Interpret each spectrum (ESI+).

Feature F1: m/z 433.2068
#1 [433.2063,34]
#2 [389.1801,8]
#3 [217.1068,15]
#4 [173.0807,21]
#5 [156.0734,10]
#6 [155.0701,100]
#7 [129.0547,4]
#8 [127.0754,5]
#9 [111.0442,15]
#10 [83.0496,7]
[M+H]+ of C20H32O10; best candidate, uncertain: 1,4,7,14,17,20-hexaoxacyclohexacosane-8,13,21,26-tetrone, O=C1CCCCC(=O)OCCOCCOC(=O)CCCCC(=O)OCCOCCO1. Likely class: Carboxylic acids and derivatives. (p = 0.67). Retention 67 s.
Chance of each structure for C20H32O10 [M+H]+: 1,4,7,14,17,20-hexaoxacyclohexacosane-8,13,21,26-tetrone, O=C1CCCCC(=O)OCCOCCOC(=O)CCCCC(=O)OCCOCCO1 (67%); none of these (33%)
Annotated peaks: 83.0496 C5H7O+; 111.0442 C6H7O2+; 127.0754 C7H11O2+; 129.0547 C6H9O3+; 173.0807 C8H13O4+; 217.1068 C10H17O5+; 389.1801 C18H29O9+; 433.2063 precursor

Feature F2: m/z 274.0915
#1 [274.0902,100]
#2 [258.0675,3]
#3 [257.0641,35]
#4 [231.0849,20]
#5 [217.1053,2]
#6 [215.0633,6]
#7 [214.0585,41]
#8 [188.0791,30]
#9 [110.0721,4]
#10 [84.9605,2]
C10H13N5NaO3+; most likely C10H13N5O3 as [M+Na]+. No structure assigned. This ion alone may not settle the call. (p = 0.79). Retention 67 s.
Annotated peaks: 110.0721 C5H8N3+; 214.0585 C9H9N3NaO2+; 231.0849 C9H12N4NaO2+; 257.0641 C10H10N4NaO3+; 274.0902 precursor

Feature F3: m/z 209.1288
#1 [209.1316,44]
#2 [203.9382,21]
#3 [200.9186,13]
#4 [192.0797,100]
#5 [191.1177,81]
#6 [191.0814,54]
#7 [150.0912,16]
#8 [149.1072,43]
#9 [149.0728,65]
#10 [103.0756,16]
Ion formula probably C11H17N2O2+. (p = 0.59). Retention 68 s.
Annotated peaks: 103.0756 C5H11O2+; 149.0728 C8H9N2O+; 149.1072 C9H13N2+; 150.0912 C9H12NO+; 191.1177 C11H15N2O+

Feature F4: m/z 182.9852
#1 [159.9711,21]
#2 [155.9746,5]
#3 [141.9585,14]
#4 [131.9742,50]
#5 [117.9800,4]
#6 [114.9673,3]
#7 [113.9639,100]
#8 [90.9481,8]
Reads as inorganic or metal-containing ion. (p = 0.80). Retention 69 s.

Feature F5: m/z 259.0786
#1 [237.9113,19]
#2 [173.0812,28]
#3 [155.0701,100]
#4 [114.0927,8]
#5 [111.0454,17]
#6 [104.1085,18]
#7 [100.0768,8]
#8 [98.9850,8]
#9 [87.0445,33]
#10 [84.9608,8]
By mass alone: 87.0445 C4H7O2+. Formula: undetermined. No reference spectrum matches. Retention 70 s.

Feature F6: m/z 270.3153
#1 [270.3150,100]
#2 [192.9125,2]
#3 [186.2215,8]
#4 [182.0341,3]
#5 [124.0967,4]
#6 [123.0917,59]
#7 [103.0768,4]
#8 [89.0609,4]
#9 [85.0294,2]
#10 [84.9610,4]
Ion formula probably C18H40N+. A better scan would help confirm this. Retention 70 s.

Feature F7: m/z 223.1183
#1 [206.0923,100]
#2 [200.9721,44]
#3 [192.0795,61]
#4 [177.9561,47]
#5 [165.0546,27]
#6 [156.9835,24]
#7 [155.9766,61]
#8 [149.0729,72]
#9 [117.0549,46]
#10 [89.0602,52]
Ion formula probably C9H19O6+. A better scan would help confirm this. Some main peaks are unassigned, so the spectrum may be mixed. Retention 72 s.

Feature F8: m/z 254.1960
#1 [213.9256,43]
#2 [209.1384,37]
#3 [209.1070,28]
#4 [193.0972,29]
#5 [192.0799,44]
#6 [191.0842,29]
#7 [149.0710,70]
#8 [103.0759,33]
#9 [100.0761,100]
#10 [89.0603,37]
Ion formula probably C11H28NO5+. Some main peaks are unassigned, so the spectrum may be mixed. Retention 72 s.

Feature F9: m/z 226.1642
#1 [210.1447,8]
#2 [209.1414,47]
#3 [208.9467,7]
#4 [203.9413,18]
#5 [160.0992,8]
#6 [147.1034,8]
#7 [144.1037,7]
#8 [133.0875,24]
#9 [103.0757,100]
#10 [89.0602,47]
Likely COCCOCCOCCOCCO (C9H20O5, [M+NH4]+). Likely class: Organooxygen compounds. (p = 0.81). Retention 72 s.
Chance of each structure for C9H20O5 [M+NH4]+: COCCOCCOCCOCCO (81%); none of these (19%)
Annotated peaks: 89.0602 C4H9O2+; 103.0757 C5H11O2+ (*CCOCCOC); 147.1034 C7H15O3+ (*CCOCCOCCOC)

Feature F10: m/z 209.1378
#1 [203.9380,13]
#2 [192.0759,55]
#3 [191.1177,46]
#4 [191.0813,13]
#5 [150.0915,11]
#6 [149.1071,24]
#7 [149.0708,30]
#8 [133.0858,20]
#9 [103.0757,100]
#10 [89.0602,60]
Likely COCCOCCOCCOCCO (C9H20O5, [M+H]+). Retention 73 s.

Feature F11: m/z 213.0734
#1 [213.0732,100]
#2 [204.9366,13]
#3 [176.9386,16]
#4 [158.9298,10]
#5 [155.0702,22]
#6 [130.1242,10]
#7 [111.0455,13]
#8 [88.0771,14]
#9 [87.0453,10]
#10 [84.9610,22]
Ion formula probably C8H14NaO5+. A better scan would help confirm this. Retention 74 s.

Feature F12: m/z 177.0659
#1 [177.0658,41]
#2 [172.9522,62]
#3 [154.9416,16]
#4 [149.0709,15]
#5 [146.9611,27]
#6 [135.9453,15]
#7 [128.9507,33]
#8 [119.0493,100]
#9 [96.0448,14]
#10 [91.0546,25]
C9H9N2O2+; most likely C9H8N2O2 as [M+H]+. No structure assigned. Retention 74 s.

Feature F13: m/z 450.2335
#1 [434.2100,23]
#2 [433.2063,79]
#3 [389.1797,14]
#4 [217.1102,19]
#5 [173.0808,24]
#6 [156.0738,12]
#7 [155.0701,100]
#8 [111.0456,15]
Likely 1,4,7,14,17,20-hexaoxacyclohexacosane-8,13,21,26-tetrone, O=C1CCCCC(=O)OCCOCCOC(=O)CCCCC(=O)OCCOCCO1 (C20H32O10, [M+NH4]+). Likely class: Carboxylic acids and derivatives. (p = 0.74). Retention 74 s.
Chance of each structure for C20H32O10 [M+NH4]+: 1,4,7,14,17,20-hexaoxacyclohexacosane-8,13,21,26-tetrone, O=C1CCCCC(=O)OCCOCCOC(=O)CCCCC(=O)OCCOCCO1 (74%); none of these (26%)
Annotated peaks: 111.0456 C6H7O2+; 173.0808 C8H13O4+; 389.1797 C18H29O9+; 433.2063 C20H33O10+

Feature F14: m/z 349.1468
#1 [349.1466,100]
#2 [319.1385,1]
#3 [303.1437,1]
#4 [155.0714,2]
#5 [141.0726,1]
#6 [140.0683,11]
Precursor loses CH2O to 319.1385, CH2O2 to 303.1437. Formula: undetermined. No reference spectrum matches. Retention 75 s.

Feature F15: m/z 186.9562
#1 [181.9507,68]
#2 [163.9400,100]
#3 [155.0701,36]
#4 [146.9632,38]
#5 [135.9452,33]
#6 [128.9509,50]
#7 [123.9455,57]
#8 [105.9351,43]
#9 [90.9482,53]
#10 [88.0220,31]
Reads as inorganic or metal-containing ion. (p = 0.80). Retention 75 s.

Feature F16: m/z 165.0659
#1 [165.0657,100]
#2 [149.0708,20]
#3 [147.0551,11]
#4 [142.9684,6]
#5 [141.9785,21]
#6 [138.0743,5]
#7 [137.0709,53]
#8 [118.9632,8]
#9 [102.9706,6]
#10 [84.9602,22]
Ion formula probably C8H9N2O2+. Retention 76 s.

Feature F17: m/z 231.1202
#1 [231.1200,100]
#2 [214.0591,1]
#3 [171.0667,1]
Ion formula probably C9H20NaO5+. A better scan would help confirm this. Retention 76 s.

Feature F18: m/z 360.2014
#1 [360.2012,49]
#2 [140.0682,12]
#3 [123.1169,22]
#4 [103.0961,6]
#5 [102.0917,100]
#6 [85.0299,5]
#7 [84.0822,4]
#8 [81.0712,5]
C17H30NO7+; most likely C17H29NO7 as [M+H]+. No structure assigned. A better scan would help confirm this. (p = 0.84). Retention 77 s.
Chance of each structure for C17H29NO7 [M+H]+: CC1(C)CC(OC(=O)CC(CC(=O)O)C(=O)O)CC(C)(C)N1CCO (in silico) (11%); none of these (89%)
Annotated peaks: 81.0712 C6H9+; 85.0299 C4H5O2+; 102.0917 C5H12NO+; 123.1169 C9H15+; 360.2012 precursor

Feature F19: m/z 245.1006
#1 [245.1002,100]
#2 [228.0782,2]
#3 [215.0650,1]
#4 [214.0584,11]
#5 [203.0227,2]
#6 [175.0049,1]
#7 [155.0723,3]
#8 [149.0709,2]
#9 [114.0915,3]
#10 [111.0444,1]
Ion formula probably C10H14N4NaO2+. (p = 0.55). Retention 77 s.
Annotated peaks: 111.0444 C6H7O2+; 114.0915 C6H12NO+; 149.0709 C8H9N2O+; 214.0584 C9H9N3NaO2+; 245.1002 precursor

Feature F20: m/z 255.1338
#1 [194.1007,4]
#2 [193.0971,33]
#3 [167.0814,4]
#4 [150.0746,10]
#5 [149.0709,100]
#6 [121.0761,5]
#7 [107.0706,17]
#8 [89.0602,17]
[M+H]+ of C12H18N2O4; a weak lead is Cc1ccc(NC(=O)OCCOCCO)cc1N or something close to it. Likely class: Benzene and substituted derivatives. (p = 0.51). Retention 78 s.
Chance of each structure for C12H18N2O4 [M+H]+: Cc1ccc(NC(=O)OCCOCCO)cc1N (39%); Cc1ccc(N)cc1NC(=O)OCCOCCO (21%); Cc1c(N)cccc1NC(=O)OCCOCCO (15%); none of these (25%)
Annotated peaks: 89.0602 C4H9O2+; 107.0706 C4H11O3+; 121.0761 C7H9N2+; 149.0709 C8H9N2O+; 193.0971 C10H13N2O2+

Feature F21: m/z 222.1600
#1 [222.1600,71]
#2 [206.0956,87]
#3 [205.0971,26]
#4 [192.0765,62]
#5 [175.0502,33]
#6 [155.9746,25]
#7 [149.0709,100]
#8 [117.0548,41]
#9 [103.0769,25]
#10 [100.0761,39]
C12H20N3O+; most likely C12H19N3O as [M+H]+. No structure assigned. Some main peaks are unassigned, so the spectrum may be mixed. Retention 80 s.

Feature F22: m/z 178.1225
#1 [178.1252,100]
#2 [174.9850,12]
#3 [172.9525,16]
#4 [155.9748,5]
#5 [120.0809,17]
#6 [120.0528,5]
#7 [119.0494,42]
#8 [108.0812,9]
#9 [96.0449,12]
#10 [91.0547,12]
Precursor loses C3H9N to 119.0494. By mass alone: 108.0812 C7H10N+, 91.0547 C7H7+. Possible markers: 91.0547 (benzyl or tropylium). Formula: undetermined. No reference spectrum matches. Retention 81 s.

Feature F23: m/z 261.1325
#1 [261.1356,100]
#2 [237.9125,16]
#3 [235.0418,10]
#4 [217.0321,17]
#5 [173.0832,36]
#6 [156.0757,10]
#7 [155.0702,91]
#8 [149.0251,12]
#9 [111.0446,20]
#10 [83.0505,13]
Probably not a sample metabolite as such: magnesium adduct ion, MgC12H19N3O2+. (p = 0.65). Retention 82 s.

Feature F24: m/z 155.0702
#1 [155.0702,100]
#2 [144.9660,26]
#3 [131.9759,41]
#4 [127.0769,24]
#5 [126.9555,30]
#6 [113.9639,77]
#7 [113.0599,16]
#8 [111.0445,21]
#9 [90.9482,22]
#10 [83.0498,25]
Ion formula probably C8H11O3+. A better scan would help confirm this. Some main peaks are unassigned, so the spectrum may be mixed. Retention 82 s.

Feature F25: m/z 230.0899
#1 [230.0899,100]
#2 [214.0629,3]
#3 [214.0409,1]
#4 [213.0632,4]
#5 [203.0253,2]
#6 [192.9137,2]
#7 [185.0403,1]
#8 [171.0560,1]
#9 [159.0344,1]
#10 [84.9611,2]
Ion formula C10H13N3NaO2+; adduct and structure open. This ion alone may not settle the call. Retention 83 s.

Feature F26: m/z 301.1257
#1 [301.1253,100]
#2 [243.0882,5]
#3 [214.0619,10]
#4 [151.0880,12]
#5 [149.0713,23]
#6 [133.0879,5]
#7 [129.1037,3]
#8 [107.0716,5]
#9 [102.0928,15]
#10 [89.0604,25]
C13H18N4NaO3+; most likely C13H18N4O3 as [M+Na]+. No structure assigned. This ion alone may not settle the call. (p = 0.71). Retention 85 s.
Annotated peaks: 102.0928 C5H12NO+; 107.0716 C4H11O3+; 129.1037 C6H13N2O+; 149.0713 C8H9N2O+; 151.0880 C8H11N2O+; 214.0619 C11H8N3O2+; 301.1253 precursor

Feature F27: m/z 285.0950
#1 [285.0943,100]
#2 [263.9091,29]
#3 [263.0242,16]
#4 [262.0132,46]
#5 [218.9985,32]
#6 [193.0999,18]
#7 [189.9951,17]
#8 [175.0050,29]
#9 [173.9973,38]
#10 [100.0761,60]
Formula: undetermined. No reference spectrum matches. Retention 85 s.

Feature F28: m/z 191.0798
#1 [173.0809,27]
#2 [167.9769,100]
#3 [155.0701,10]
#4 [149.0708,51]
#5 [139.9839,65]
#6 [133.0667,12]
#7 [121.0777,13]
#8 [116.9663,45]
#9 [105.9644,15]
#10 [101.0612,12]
Reads as inorganic or metal-containing ion. A better scan would help confirm this. (p = 0.68). Retention 86 s.

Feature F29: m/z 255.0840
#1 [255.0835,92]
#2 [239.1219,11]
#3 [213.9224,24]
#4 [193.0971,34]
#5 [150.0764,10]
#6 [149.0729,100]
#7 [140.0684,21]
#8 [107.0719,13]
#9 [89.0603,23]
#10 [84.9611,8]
Ion formula probably C10H16NaO6+. This ion alone may not settle the call. Some main peaks are unassigned, so the spectrum may be mixed. Retention 88 s.

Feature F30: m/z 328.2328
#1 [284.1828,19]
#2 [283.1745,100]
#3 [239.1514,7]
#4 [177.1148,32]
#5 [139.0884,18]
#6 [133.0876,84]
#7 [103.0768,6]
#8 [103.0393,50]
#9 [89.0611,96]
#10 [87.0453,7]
Ion formula probably C14H34NO7+. Likely class: Organooxygen compounds. (p = 0.90). Retention 88 s.
Annotated peaks: 87.0453 C4H7O2+; 89.0611 C4H9O2+; 103.0393 C4H7O3+; 103.0768 C5H11O2+; 283.1745 C12H27O7+

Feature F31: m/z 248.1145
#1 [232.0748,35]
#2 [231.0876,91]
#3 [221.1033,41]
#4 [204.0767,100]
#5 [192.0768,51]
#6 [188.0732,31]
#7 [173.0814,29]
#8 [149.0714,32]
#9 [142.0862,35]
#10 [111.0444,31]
Precursor loses NH3 to 231.0876, HCN to 221.1033, C2H5NO2 to 173.0814. Formula: undetermined. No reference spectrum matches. Retention 88 s.

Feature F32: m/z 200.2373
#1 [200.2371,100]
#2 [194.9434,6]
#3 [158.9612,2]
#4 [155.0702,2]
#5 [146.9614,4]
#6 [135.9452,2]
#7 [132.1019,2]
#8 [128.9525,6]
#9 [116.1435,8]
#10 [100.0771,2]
Ion formula probably C13H30N+. A better scan would help confirm this. Retention 89 s.

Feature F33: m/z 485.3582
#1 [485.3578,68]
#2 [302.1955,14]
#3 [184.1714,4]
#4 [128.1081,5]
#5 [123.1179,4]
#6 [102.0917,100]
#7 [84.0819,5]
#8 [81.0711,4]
Likely CC1(C)CC(OC(=O)CCC(=O)OC2CC(C)(C)N(CCO)C(C)(C)C2)CC(C)(C)N1CCO (C26H48N2O6, [M+H]+). Likely class: Piperidines. (p = 0.72). Retention 90 s.
Chance of each structure for C26H48N2O6 [M+H]+: CC1(C)CC(OC(=O)CCC(=O)OC2CC(C)(C)N(CCO)C(C)(C)C2)CC(C)(C)N1CCO (72%); CCON1C(C)(C)CC(OC(=O)CCC(=O)OC2CC(C)(C)N(OCC)C(C)(C)C2)CC1(C)C (4%); none of these (24%)
Annotated peaks: 81.0711 C6H9+; 84.0819 C5H10N+ tetrahydropyridinium (piperidine type); 102.0917 C5H12NO+; 123.1179 C9H15+; 128.1081 C7H14NO+; 184.1714 C11H22NO+ (*C1CC(C)(C)N(CCO)C(C)(C)C1); 302.1955 C15H28NO5+ (*OC(=O)CCC(=O)OC1CC(C)(C)N(CCO)C(C)(C)C1); 485.3578 precursor

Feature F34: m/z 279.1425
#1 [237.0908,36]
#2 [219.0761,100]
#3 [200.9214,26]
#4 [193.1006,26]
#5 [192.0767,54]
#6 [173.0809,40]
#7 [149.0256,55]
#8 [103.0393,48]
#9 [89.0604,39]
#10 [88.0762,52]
C13H19N4O3+; most likely C13H18N4O3 as [M+H]+. No structure assigned. (p = 0.84). Retention 92 s.
Annotated peaks: 88.0762 C4H10NO+; 103.0393 C4H7O3+; 173.0809 C9H9N4+; 192.0767 C9H10N3O2+; 219.0761 C11H11N2O3+

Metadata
Species: Homo sapiens
Acquired on: Q Exactive
Study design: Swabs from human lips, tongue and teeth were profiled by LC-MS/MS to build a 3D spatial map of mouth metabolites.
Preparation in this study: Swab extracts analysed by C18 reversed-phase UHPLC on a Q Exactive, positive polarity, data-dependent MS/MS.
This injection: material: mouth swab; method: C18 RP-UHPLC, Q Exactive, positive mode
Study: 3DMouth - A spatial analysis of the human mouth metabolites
